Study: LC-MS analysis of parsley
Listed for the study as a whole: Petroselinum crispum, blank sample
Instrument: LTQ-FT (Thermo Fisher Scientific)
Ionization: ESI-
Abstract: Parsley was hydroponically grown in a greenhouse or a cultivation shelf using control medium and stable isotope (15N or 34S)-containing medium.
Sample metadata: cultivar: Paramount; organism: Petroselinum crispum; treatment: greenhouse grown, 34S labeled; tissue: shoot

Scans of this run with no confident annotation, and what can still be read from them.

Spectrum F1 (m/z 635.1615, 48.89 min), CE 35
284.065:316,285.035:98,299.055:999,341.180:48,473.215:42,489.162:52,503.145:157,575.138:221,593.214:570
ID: Ion formula probably C29H31O16-.

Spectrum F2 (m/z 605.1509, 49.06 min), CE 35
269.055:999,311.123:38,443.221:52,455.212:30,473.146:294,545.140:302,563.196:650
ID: Ion formula probably C28H29O15-. This scan alone may not settle the call. Much of the strong signal is not assigned to this ion.

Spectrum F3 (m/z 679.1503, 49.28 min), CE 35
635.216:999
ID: The ion is C30H31O18-. This scan alone may not settle the call. Much of the strong signal is not assigned to this ion.

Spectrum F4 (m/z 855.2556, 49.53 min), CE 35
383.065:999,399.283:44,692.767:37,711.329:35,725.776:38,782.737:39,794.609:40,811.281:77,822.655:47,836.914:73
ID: Ion formula probably C38H47O22-. This scan alone may not settle the call.

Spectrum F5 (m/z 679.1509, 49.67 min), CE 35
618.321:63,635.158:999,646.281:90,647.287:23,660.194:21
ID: Ion formula probably C30H31O18-. This scan alone may not settle the call.

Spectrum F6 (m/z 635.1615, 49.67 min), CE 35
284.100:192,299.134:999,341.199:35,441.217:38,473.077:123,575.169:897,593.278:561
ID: The ion is C29H31O16-. This scan alone may not settle the call. Much of the strong signal is not assigned to this ion.

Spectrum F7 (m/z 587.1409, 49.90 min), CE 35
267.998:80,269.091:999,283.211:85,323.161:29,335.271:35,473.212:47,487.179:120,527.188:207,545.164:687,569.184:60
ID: Ion formula probably C28H27O14-. Another ion of the same compound would help confirm this. Much of the strong signal is not assigned to this ion.

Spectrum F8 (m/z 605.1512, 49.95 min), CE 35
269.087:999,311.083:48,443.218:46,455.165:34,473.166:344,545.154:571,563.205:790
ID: Ion formula probably C28H29O15-.

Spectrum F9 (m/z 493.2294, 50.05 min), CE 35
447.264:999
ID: Ion formula probably C22H37O12-. This scan alone may not settle the call. Much of the strong signal is not assigned to this ion.

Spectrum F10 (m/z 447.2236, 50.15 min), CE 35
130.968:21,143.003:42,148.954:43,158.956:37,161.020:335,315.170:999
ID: Ion formula probably C21H35O10-. Another ion of the same compound would help confirm this. Much of the strong signal is not assigned to this ion.

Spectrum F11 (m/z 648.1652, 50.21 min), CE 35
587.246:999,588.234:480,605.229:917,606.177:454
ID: The ion is C30H31O16-. What was isolated is the M+1 isotope of that ion.

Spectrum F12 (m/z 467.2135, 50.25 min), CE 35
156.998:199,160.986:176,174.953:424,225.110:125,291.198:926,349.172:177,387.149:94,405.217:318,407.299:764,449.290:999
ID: Ion formula probably C20H35O12-. This scan alone may not settle the call. Much of the strong signal is not assigned to this ion.

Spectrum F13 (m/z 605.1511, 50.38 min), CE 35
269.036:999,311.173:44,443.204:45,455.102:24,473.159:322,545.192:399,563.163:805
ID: The ion is C28H29O15-. This scan alone may not settle the call. Much of the strong signal is not assigned to this ion.

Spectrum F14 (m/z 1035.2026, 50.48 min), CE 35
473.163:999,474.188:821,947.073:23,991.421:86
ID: Ion formula probably C48H43O26-. This scan alone may not settle the call.

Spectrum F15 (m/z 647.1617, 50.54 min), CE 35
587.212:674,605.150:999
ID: Ion formula probably C30H31O16-. (p = 0.54).
Assigned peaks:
- 605.150 = C28H29O15- (loss of C2H2O)

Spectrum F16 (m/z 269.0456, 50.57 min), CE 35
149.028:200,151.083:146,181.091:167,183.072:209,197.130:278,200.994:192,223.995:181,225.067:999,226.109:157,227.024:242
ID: The ion is C15H9O5-. This scan alone may not settle the call.

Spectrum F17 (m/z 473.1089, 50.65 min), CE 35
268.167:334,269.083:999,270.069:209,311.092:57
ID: The ion is C23H21O11-. This scan alone may not settle the call.

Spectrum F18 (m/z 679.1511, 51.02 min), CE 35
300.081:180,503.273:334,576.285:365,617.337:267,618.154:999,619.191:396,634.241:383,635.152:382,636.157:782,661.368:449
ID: Ion formula probably C30H31O18-. This scan alone may not settle the call. Much of the strong signal is not assigned to this ion.

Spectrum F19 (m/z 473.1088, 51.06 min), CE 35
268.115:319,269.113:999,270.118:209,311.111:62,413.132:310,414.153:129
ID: The ion is C23H21O11-. This scan alone may not settle the call. Much of the strong signal is not assigned to this ion.

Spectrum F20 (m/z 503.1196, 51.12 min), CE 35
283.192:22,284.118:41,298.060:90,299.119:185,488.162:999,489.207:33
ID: The ion is C24H23O12-. This scan alone may not settle the call. Much of the strong signal is not assigned to this ion.

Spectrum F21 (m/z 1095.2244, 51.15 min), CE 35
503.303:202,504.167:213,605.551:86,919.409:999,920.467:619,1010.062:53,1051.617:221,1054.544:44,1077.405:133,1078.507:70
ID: Ion formula probably C50H47O28-. Much of the strong signal is not assigned to this ion.

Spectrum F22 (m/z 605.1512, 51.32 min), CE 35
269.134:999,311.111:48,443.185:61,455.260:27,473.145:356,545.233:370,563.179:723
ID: Ion formula probably C28H29O15-. (p = 0.66).
Assigned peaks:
- 473.145 = C24H25O10-
- 269.134 = C21H17-

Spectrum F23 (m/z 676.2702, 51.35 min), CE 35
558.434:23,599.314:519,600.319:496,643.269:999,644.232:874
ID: Ranked ion formulas (unconfirmed): C37H43FN3O4S2- (score 0.21, explains 74%).

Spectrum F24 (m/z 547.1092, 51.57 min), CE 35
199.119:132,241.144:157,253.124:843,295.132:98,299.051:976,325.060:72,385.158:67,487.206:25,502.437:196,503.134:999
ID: Ion formula probably C25H23O14-. This scan alone may not settle the call. (p = 0.76).
Assigned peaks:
- 253.124 = C17H17O2-
Candidates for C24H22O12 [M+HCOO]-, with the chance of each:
- Malonyldaidzin, O=C(O)CC(=O)OCC1OC(Oc2ccc3c(=O)c(-c4ccc(O)cc4)coc3c2)C(O)C(O)C1O 0.30
- something else 0.70

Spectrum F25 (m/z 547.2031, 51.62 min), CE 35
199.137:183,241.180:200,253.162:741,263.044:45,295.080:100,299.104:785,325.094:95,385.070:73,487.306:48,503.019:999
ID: The ion is C24H35O14-. This scan alone may not settle the call. Much of the strong signal is not assigned to this ion. The spectrum may be mixed.

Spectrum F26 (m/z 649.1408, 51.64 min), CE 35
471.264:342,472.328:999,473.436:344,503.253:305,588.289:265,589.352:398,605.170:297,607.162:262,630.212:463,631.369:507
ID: Ion formula probably C29H29O17-. Much of the strong signal is not assigned to this ion.

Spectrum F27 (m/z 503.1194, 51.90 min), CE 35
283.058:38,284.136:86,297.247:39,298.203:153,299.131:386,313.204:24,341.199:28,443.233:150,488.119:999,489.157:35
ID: The ion is C24H23O12-. This scan alone may not settle the call. Much of the strong signal is not assigned to this ion.

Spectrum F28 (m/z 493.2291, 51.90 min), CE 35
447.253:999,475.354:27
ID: Ion formula probably C22H37O12-. Another ion of the same compound would help confirm this. Much of the strong signal is not assigned to this ion.

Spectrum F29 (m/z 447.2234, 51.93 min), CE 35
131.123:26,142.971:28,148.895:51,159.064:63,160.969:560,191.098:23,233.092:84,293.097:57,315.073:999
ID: The ion is C21H35O10-. This scan alone may not settle the call. Much of the strong signal is not assigned to this ion.

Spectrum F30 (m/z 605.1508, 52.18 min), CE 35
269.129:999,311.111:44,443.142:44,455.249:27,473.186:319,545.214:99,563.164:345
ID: The ion is C28H29O15-. This scan alone may not settle the call. Much of the strong signal is not assigned to this ion.
